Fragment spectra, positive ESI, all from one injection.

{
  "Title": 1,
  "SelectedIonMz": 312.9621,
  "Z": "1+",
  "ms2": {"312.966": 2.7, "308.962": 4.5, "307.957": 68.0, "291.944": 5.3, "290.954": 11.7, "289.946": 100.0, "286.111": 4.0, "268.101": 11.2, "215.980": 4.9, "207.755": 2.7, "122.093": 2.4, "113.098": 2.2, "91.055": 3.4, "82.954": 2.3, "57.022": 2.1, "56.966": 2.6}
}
Reads as inorganic or metal-containing ion. Elutes at 103 s.

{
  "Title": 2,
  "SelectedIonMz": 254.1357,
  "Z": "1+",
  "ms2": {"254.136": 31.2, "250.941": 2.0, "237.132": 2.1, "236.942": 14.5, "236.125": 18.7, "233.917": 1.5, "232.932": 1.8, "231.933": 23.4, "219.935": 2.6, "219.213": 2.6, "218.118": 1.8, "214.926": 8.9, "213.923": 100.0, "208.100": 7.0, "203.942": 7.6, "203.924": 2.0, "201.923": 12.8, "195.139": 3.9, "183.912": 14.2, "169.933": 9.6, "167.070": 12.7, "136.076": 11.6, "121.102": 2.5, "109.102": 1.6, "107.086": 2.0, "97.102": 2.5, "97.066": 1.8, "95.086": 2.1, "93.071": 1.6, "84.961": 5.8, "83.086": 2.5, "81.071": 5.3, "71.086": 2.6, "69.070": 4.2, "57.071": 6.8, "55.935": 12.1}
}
Tentative composition C11H21NNaO4+. This ion alone may not settle the call. Much of the strong signal is not assigned to this ion. Elutes at 79 s.

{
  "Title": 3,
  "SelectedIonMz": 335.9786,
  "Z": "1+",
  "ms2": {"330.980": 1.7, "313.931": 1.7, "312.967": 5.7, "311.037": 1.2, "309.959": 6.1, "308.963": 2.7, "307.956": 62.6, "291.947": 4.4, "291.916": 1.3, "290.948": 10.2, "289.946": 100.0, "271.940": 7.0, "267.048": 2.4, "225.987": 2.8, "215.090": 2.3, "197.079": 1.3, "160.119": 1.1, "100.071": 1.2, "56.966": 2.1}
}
Reads as inorganic or metal-containing ion. Elutes at 103 s.

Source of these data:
Organism: Homo sapiens
Acquired on: Q Exactive
Preparation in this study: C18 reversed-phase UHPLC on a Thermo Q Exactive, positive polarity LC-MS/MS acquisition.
Material: blood plasma
Method: C18 RP-UHPLC, positive mode, Q Exactive
Dataset: ONR HumanStudy
Tags: Sleep
